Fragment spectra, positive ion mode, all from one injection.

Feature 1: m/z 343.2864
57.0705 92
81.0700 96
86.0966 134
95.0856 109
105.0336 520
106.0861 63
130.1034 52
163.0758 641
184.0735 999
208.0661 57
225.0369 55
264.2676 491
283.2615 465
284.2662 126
Fragments with one fitting formula: 106.0861 C4H12NO2+, 95.0856 C7H11+, 86.0966 C5H12N+, 81.0700 C6H9+, 57.0705 C4H9+. No formula scored well. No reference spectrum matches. Elutes at 481 s.

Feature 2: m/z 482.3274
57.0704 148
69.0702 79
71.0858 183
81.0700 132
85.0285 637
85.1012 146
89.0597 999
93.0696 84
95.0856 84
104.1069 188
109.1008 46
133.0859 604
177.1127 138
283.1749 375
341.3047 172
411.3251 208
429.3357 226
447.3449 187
Fragments with one fitting formula: 133.0859 C6H13O3+, 104.1069 C5H14NO+, 95.0856 C7H11+, 93.0696 C7H9+, 89.0597 C4H9O2+, 85.1012 C6H13+, 85.0285 C4H5O2+, 81.0700 C6H9+, 71.0858 C5H11+, 69.0702 C5H9+, 57.0704 C4H9+. Possible markers: 133.0859 (polyethylene glycol unit), 104.1069 (choline), 89.0597 (polyethylene glycol unit). No formula scored well. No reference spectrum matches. Elutes at 496 s.

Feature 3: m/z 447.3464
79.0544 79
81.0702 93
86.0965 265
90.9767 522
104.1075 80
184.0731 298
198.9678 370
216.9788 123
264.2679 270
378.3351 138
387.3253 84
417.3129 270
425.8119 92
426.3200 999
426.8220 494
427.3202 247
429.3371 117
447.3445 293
Mass differences fit H2O to 429.3371. Fragments with one fitting formula: 104.1075 C5H14NO+, 86.0965 C5H12N+, 81.0702 C6H9+, 79.0544 C6H7+. No formula scored well. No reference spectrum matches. Elutes at 511 s.

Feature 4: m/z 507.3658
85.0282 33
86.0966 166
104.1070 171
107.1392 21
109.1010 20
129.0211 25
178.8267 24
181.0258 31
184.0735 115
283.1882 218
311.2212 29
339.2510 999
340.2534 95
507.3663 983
Fragments with one fitting formula: 104.1070 C5H14NO+, 86.0966 C5H12N+. Possible markers: 104.1070 (choline). No formula scored well. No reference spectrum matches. Elutes at 502 s.

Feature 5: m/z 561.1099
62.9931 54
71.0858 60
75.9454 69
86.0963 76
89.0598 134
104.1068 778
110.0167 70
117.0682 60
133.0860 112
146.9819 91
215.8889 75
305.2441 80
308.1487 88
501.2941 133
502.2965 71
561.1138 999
Fragments with one fitting formula: 133.0860 C6H13O3+, 104.1068 C5H14NO+, 89.0598 C4H9O2+, 86.0963 C5H12N+, 71.0858 C5H11+. Possible markers: 104.1068 (choline), 89.0598 (polyethylene glycol unit). No formula scored well. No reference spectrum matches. Elutes at 487 s.

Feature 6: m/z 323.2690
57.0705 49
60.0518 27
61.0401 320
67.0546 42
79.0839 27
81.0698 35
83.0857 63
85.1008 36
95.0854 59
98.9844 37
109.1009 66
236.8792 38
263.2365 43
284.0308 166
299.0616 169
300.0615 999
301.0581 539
Fragments with one fitting formula: 109.1009 C8H13+, 95.0854 C7H11+, 83.0857 C6H11+. No formula scored well. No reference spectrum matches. Elutes at 503 s.

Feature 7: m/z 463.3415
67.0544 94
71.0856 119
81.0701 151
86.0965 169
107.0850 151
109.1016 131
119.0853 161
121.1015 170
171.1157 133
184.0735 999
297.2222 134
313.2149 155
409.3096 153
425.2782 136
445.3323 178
Mass differences fit H2O to 445.3323. Candidate ion formulas, none certain: C29H43N4O+ (score 0.53, explains 88%). Top candidate: [M+H]+ of C29H42N4O. Assuming C29H43N4O+: peaks explained: 445.3323 C29H41N4+, 297.2222 C21H29O+, 121.1015 C9H13+, 119.0853 C9H11+, 109.1016 C8H13+, 107.0850 C8H11+, 86.0965 C5H12N+, 81.0701 C6H9+, 71.0856 C5H11+, 67.0544 C5H7+. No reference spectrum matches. Elutes at 476 s.

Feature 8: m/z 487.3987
57.0705 479 [C4H9+]
69.0700 919 [C5H9+]
71.0858 409 [C5H11+]
81.0699 822 [C6H9+]
83.0856 999 [C6H11+]
95.0854 717 [C7H11+]
97.1011 736 [C7H13+]
109.1013 552 [C8H13+]
111.1169 638 [C8H15+]
123.1167 219 [C9H15+]
135.1169 657 [C10H15+]
141.1274 236 [C9H17O+]
153.1274 610 [C10H17O+]
171.1373 444 [C10H19O2+]
245.2263 699 [C18H29+]
263.2365 511 [C18H31O+]
281.2471 372 [C18H33O2+]
299.2569 816 [C18H35O3+]
Ion C28H55O6+, likely [M+H]+ of C28H54O6; structure open. Class: Fatty Acyls. This scan alone may not settle the call. Elutes at 507 s.
Structure candidates for C28H54O6 [M+H]+, most likely first: CCCCCCCCC(O)C(CCCCCCCC(=O)O)OC(=O)CC(C)CCCC(C)(C)O: 13% | CCCCCCCCC(OC(=O)CC(C)CCCC(C)(C)O)C(O)CCCCCCCC(=O)O: 7% | not listed: 80%

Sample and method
Sample origin: Homo sapiens
Acquired on: Q Exactive
Material: serum (NIST SRM 1950)
Dose: dilution factor 1
Method: Kinetex 1.3 um C18
Extract: 80% ethanol
Dataset: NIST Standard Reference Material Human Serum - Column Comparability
